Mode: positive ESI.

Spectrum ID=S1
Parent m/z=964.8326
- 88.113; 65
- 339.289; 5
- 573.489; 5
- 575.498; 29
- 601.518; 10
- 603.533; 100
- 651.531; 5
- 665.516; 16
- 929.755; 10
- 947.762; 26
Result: Tentative composition C62H110NO6+. (p = 0.59). Observed at 593 s.
Peak assignments: 665.516 C43H69O5+; 651.531 C43H71O4+; 603.533 C39H71O4+; 601.518 C39H69O4+; 573.489 C37H65O4+; 339.289 C21H39O3+

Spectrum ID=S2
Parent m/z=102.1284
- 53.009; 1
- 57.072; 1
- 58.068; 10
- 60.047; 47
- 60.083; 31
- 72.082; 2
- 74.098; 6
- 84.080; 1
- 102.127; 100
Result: Tentative composition C6H16N+. May be an in-source fragment. Observed at 644 s.

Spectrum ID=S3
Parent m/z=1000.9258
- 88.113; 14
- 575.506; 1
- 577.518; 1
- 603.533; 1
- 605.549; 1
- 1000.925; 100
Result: Tentative composition C64H122NO6+. (p = 0.68). Observed at 653 s.
Peak assignments: 1000.925 precursor; 605.549 C39H73O4+; 577.518 C37H69O4+; 575.506 C37H67O4+

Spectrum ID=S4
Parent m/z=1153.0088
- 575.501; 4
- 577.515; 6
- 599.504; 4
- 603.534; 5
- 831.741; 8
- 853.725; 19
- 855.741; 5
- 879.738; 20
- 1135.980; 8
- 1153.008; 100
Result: Likely formula C73H130O8 ([M+NH4]+, ion C73H134NO8+). Observed at 661 s.

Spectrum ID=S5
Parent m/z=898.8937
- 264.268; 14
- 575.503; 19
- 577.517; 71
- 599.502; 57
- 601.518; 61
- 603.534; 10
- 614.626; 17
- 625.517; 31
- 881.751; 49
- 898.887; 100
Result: Tentative composition C60H116NO3+. This spectrum alone may not be enough to confirm it. Observed at 648 s.

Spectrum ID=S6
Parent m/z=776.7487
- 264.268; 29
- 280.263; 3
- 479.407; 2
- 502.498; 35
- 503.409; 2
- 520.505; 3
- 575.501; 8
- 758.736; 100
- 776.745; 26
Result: [M+H]+ of C50H97NO4; a weak lead is CCCCCCCCCCCCCC=CC(O)C(COC(=O)CCCCCCCCCCCCCCC)NC(=O)CCCCCCCCCCCCCCC or something close to it. (p = 0.70). Observed at 574 s.
Structure candidates for C50H97NO4 [M+H]+, most likely first: 0.70 CCCCCCCCCCCCCC=CC(O)C(COC(=O)CCCCCCCCCCCCCCC)NC(=O)CCCCCCCCCCCCCCC; 0.04 CCCCCCCCCCCCCC=CC(O)C(CO)N(C(=O)CCCCCCCCCCCCCCC)C(=O)CCCCCCCCCCCCCCC; 0.26 none of these
Peak assignments: 776.745 precursor; 758.736 C50H96NO3+ loss of H2O; 502.498 C34H64NO+; 264.268 C18H34N+

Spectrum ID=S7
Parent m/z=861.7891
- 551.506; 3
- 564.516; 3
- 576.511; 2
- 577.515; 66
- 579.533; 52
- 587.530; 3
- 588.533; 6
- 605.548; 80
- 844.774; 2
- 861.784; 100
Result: Tentative composition C55H105O6+. Observed at 647 s.
Peak assignments: 861.784 precursor; 605.548 C39H73O4+; 579.533 C37H71O4+

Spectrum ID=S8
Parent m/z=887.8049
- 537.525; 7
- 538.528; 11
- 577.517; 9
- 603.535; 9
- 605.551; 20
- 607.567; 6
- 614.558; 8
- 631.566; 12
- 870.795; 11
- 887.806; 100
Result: Tentative composition C57H107O6+. Another ion of the same compound would help confirm this. (p = 0.82). Observed at 650 s.
Peak assignments: 887.806 precursor; 631.566 C41H75O4+; 607.567 C39H75O4+; 605.551 C39H73O4+; 603.535 C39H71O4+; 577.517 C37H69O4+; 537.525 C35H69O3+

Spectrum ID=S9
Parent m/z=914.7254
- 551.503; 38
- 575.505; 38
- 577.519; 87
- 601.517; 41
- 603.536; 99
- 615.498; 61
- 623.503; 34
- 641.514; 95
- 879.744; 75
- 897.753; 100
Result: Tentative composition C59H96NO6+. (p = 0.76). Observed at 577 s.
Peak assignments: 641.514 C41H69O5+; 623.503 C41H67O4+; 615.498 C39H67O5+; 603.536 C39H71O4+; 601.517 C39H69O4+; 577.519 C37H69O4+; 575.505 C37H67O4+; 551.503 C35H67O4+

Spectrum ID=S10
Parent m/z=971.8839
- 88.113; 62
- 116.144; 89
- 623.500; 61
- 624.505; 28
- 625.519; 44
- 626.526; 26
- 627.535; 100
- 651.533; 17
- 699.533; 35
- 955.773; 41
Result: Fragments with one fitting formula: 116.144 C7H18N+, 88.113 C5H14N+. Observed at 614 s.

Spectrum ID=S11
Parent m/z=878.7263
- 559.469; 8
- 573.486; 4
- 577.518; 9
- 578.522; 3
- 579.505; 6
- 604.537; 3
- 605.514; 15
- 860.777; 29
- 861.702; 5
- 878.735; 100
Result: Precursor loses NH3 to 861.702. Observed at 575 s.

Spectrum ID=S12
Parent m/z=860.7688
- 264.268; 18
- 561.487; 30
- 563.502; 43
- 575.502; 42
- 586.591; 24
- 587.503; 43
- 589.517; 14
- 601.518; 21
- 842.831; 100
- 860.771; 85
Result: Ion formula C54H102NO6+; adduct and structure open. Likely class: Glycerolipids. (p = 1.00). Observed at 617 s.
Peak assignments: 860.771 precursor; 601.518 C39H69O4+; 589.517 C38H69O4+; 587.503 C38H67O4+; 586.591 C40H76NO+; 575.502 C37H67O4+; 563.502 C36H67O4+; 561.487 C36H65O4+; 264.268 C18H34N+

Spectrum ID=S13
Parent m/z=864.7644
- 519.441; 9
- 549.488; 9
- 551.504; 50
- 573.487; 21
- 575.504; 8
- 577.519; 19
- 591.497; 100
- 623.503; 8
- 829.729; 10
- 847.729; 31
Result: Tentative composition C53H102NO7+. Observed at 577 s.
Peak assignments: 829.729 C53H97O6+ loss of H2O + NH3; 591.497 C37H67O5+; 577.519 C37H69O4+; 575.504 C37H67O4+; 551.504 C35H67O4+; 549.488 C35H65O4+; 519.441 C33H59O4+

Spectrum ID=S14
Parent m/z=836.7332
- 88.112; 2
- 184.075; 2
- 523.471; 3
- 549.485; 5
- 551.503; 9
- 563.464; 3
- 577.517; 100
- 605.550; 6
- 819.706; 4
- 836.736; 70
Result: Tentative composition C51H98NO7+. (p = 0.67). Observed at 589 s.
Peak assignments: 836.736 precursor; 605.550 C39H73O4+; 577.517 C37H69O4+; 551.503 C35H67O4+; 549.485 C35H65O4+

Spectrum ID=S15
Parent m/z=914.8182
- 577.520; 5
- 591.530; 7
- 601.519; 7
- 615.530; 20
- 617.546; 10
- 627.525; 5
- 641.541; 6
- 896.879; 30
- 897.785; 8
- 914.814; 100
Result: Ion formula C58H108NO6+; adduct and structure open. Observed at 633 s.

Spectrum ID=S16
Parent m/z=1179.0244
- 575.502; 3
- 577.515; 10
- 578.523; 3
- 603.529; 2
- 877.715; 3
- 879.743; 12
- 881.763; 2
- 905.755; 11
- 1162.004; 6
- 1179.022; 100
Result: Tentative composition C73H137NNaO8+. Another ion of the same compound would help confirm this. (p = 0.85). Observed at 669 s.
Peak assignments: 1179.022 precursor; 1162.004 C73H134NaO8+ loss of NH3; 905.755 C57H102NaO6+; 879.743 C55H100NaO6+

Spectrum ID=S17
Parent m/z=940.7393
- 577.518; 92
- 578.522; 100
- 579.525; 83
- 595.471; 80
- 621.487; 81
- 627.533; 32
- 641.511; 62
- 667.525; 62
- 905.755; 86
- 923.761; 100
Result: Ion formula C61H98NO6+; adduct and structure open. Likely class: Glycerolipids. (p = 0.93). Observed at 575 s.
Peak assignments: 641.511 C41H69O5+; 627.533 C41H71O4+; 621.487 C41H65O4+; 595.471 C39H63O4+; 577.518 C37H69O4+

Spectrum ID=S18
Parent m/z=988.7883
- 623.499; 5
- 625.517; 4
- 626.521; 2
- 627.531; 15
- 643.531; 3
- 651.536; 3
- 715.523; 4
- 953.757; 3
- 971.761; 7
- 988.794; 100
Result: Precursor loses NH3 to 971.761, H2O + NH3 to 953.757. Observed at 576 s.

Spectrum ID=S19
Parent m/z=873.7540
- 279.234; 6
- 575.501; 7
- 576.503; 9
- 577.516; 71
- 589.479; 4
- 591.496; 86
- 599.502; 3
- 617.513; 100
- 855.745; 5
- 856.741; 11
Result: Tentative composition C55H101O7+. Observed at 580 s.
Peak assignments: 855.745 C55H99O6+ loss of H2O; 617.513 C39H69O5+; 591.496 C37H67O5+; 577.516 C37H69O4+; 575.501 C37H67O4+; 279.234 C18H31O2+

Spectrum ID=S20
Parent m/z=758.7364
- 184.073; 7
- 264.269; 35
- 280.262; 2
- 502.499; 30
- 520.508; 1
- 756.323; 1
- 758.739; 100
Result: Tentative composition C50H96NO3+. Another ion of the same compound would help confirm this. (p = 0.71). Observed at 574 s.
Peak assignments: 758.739 precursor; 502.499 C34H64NO+; 280.262 C18H34NO+; 264.269 C18H34N+

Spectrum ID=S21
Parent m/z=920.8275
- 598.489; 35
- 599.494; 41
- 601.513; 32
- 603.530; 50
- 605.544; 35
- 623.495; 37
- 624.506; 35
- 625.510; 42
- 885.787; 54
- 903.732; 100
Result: Ion formula C57H110NO7+; adduct and structure open. A better scan would help confirm this. Observed at 583 s.

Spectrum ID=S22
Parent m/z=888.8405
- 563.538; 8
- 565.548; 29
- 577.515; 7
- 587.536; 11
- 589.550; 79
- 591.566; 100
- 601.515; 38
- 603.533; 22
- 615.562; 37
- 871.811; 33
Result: Tentative composition C57H110NO5+. Another ion of the same compound would help confirm this. Observed at 660 s.

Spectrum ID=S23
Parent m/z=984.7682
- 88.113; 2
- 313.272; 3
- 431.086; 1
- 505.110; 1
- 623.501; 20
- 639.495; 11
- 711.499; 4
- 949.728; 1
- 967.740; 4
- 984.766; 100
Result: Tentative composition C63H102NO7+. Another ion of the same compound would help confirm this. (p = 0.51). Observed at 571 s.
Peak assignments: 984.766 precursor; 967.740 C63H99O7+ loss of NH3; 949.728 C63H97O6+ loss of H2O + NH3; 711.499 C47H67O5+; 639.495 C41H67O5+; 623.501 C41H67O4+; 313.272 C19H37O3+; 88.113 C5H14N+

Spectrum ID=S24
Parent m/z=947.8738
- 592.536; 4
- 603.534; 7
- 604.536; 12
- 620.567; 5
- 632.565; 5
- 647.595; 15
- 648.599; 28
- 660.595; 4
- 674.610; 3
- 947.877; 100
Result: Ion formula C59H115N2O6+; adduct and structure open. Another ion of the same compound would help confirm this. (p = 0.97). Observed at 664 s.
Peak assignments: 947.877 precursor; 674.610 C43H80NO4+; 660.595 C42H78NO4+; 632.565 C40H74NO4+

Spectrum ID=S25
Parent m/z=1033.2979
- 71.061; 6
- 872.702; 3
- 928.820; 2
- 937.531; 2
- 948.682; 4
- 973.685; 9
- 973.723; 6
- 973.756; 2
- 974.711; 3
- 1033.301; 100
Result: Fragments with one fitting formula: 71.061 C3H7N2+. Observed at 578 s.

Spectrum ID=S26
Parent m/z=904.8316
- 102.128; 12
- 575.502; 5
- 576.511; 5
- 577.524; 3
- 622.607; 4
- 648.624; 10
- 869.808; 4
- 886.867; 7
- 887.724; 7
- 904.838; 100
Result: Ion formula C57H110NO6+; adduct and structure open. Observed at 607 s.

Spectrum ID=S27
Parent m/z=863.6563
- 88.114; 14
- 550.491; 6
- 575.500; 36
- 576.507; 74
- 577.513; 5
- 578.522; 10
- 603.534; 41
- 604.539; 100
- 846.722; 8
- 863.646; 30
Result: Tentative composition C53H92KO6+. Observed at 587 s.
Peak assignments: 863.646 precursor; 603.534 C39H71O4+; 577.513 C39H70K+; 576.507 C39H69K+•; 575.500 C37H67O4+

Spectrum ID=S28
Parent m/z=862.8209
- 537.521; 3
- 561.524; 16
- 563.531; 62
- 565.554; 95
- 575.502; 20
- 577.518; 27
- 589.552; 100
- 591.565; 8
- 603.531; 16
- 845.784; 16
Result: Ion formula C55H108NO5+; adduct and structure open. Likely class: Glycerolipids. (p = 1.00). Observed at 658 s.
Peak assignments: 577.518 C37H69O4+; 565.554 C37H73O3+; 561.524 C37H69O3+

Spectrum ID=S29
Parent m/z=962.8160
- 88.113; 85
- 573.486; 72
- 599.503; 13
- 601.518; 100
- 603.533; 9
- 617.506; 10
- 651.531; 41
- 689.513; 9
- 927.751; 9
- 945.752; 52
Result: Tentative composition C62H108NO6+. (p = 0.57). Observed at 583 s.
Peak assignments: 651.531 C43H71O4+; 603.533 C39H71O4+; 601.518 C39H69O4+; 599.503 C39H67O4+; 573.486 C37H65O4+

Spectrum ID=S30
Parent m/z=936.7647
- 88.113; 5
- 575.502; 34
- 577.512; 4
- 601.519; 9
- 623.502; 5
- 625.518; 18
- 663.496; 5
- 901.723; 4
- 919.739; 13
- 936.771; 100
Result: Tentative composition C59H102NO7+. Observed at 581 s.
Peak assignments: 936.771 precursor; 919.739 C59H99O7+ loss of NH3; 901.723 C59H97O6+ loss of H2O + NH3; 663.496 C43H67O5+; 625.518 C41H69O4+; 623.502 C41H67O4+; 601.519 C39H69O4+; 575.502 C37H67O4+

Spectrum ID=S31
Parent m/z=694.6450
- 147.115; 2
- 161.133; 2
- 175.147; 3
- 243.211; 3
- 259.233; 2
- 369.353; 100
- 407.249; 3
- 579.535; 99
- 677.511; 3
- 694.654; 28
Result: Tentative composition C47H84NO2+. Likely class: Steroids and steroid derivatives. (p = 0.78). Observed at 659 s.
Peak assignments: 694.654 precursor; 579.535 C40H69NO+•; 369.353 C27H45+

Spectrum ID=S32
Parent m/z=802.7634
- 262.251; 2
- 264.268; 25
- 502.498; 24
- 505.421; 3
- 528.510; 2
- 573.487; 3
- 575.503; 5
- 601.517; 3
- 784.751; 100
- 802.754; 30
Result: [M+H]+ of C52H99NO4; a weak lead is CCCCCCCCC=CCCCCCCCC(=O)OCC(NC(=O)CCCCCCCCCCCCCCC)C(O)C=CCCCCCCCCCCCCC or something close to it. (p = 0.52). Observed at 577 s.
Structure candidates for C52H99NO4 [M+H]+, most likely first: 0.52 CCCCCCCCC=CCCCCCCCC(=O)OCC(NC(=O)CCCCCCCCCCCCCCC)C(O)C=CCCCCCCCCCCCCC; 0.16 CCCCCCCCC=CCCCCCCCC(=O)NC(COC(=O)CCCCCCCCCCCCCCC)C(O)C=CCCCCCCCCCCCCC; 0.32 none of these
Peak assignments: 784.751 C52H98NO3+ loss of H2O; 575.503 C37H67O4+; 502.498 C34H64NO+; 264.268 C18H34N+

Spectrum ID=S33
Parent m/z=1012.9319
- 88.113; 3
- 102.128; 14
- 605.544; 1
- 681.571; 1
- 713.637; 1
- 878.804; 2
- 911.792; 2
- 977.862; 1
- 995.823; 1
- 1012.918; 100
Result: Tentative composition C65H122NO6+. A better scan would help confirm this. (p = 0.78). Observed at 644 s.
Peak assignments: 1012.918 precursor; 878.804 C59H106O4+•

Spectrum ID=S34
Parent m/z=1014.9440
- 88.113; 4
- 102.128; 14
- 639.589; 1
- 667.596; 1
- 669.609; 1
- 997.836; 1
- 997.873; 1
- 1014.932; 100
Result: Tentative composition C65H124NO6+. (p = 0.61). Observed at 654 s.
Peak assignments: 1014.932 precursor; 639.589 C40H79O5+

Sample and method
Run type: pooled QC
Method: QTOF positive mode
Study: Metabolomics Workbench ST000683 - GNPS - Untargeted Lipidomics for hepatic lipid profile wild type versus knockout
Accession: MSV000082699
